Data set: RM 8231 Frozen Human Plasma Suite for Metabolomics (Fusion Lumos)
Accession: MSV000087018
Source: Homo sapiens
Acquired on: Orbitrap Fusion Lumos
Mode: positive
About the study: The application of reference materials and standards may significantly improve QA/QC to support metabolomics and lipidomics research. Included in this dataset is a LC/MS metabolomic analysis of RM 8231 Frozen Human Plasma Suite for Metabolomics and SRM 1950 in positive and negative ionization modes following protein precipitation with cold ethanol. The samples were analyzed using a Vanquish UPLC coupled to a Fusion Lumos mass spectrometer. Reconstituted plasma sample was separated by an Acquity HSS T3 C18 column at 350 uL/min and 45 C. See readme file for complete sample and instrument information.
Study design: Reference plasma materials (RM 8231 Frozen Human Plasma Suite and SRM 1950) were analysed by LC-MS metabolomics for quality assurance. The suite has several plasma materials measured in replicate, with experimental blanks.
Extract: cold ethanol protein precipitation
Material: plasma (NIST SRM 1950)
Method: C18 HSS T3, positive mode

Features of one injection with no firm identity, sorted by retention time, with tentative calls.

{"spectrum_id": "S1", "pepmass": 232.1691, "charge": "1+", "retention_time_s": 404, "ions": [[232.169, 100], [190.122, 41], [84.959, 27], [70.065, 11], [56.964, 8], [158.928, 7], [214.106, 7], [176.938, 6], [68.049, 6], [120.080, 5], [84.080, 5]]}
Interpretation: Precursor loses C3H6 to 190.122. By mass alone: 120.080 C8H10N+, 84.080 C5H10N+, 70.065 C4H8N+, 68.049 C4H6N+. Possible markers: 70.065 (proline immonium).

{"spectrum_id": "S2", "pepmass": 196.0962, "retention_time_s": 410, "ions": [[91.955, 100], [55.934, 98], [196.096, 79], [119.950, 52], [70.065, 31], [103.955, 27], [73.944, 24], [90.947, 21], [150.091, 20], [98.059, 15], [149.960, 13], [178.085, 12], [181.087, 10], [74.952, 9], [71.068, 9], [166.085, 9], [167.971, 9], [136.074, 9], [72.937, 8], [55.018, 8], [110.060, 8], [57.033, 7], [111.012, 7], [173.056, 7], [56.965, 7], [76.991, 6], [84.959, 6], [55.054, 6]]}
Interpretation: Tentative composition C10H14NO3+. This ion alone may not settle the call. Much of the strong signal is not assigned to this ion.

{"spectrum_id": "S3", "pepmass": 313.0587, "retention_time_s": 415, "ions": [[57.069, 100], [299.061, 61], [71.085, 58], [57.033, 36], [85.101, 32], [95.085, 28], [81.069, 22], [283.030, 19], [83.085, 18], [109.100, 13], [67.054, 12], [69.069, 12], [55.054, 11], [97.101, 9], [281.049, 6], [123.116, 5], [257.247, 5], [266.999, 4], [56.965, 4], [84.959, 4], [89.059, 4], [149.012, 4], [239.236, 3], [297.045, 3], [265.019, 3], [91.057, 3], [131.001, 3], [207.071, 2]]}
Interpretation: By mass alone: 109.100 C8H13+, 97.101 C7H13+, 95.085 C7H11+, 85.101 C6H13+, 83.085 C6H11+, 81.069 C6H9+, 71.085 C5H11+, 69.069 C5H9+, 67.054 C5H7+, 57.069 C4H9+, 57.033 C3H5O+, 55.054 C4H7+.

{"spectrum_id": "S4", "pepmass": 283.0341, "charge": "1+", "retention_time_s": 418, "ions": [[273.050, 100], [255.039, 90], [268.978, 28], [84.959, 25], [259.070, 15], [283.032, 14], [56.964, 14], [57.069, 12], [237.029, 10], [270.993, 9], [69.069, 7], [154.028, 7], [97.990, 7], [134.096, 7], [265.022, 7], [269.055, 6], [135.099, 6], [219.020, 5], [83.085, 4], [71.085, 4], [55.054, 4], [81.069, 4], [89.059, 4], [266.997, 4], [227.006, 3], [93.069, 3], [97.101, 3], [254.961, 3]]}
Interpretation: Reads as calcium adduct ion (CaC8H11N4O5+). (p = 0.64)

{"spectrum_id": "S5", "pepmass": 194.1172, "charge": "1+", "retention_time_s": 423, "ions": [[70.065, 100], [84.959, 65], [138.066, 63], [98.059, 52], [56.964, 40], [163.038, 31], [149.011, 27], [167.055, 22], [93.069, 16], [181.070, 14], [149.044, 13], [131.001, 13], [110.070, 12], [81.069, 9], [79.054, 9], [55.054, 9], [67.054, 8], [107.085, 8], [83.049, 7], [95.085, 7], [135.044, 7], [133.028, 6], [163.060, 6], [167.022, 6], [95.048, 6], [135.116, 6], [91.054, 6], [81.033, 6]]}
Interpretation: Composition C11H16NO2+; not identified further. Much of the strong signal is not assigned to this ion.

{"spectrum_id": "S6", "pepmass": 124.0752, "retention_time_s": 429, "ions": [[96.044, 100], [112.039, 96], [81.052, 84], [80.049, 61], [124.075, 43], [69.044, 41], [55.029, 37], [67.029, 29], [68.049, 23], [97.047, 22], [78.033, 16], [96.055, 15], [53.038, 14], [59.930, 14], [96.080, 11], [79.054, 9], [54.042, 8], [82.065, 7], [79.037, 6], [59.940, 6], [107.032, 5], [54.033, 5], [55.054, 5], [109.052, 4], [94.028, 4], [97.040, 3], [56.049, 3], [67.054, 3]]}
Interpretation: C7H10NO+; most likely C7H9NO as [M+H]+. No structure assigned.

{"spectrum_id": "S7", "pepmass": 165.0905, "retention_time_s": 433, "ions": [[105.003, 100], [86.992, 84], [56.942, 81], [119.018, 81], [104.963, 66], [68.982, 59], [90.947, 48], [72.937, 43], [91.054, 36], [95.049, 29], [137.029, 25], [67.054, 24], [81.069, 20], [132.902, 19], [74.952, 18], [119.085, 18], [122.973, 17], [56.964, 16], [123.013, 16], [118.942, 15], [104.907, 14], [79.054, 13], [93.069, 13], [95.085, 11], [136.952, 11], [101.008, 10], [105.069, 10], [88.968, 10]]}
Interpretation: Tentative composition C10H13O2+. The call may need more than this one scan. Much of the strong signal is not assigned to this ion.

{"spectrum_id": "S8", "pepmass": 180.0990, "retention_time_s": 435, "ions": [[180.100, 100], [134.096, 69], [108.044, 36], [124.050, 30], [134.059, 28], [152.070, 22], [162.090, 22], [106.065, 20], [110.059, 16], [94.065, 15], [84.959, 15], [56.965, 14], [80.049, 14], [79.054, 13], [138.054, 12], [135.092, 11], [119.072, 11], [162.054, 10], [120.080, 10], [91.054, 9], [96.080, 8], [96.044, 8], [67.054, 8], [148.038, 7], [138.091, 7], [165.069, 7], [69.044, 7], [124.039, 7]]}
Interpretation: By mass alone: 124.050 C5H6N3O+, 110.059 C6H8NO+, 108.044 C6H6NO+, 106.065 C7H8N+, 96.080 C6H10N+, 67.054 C5H7+.
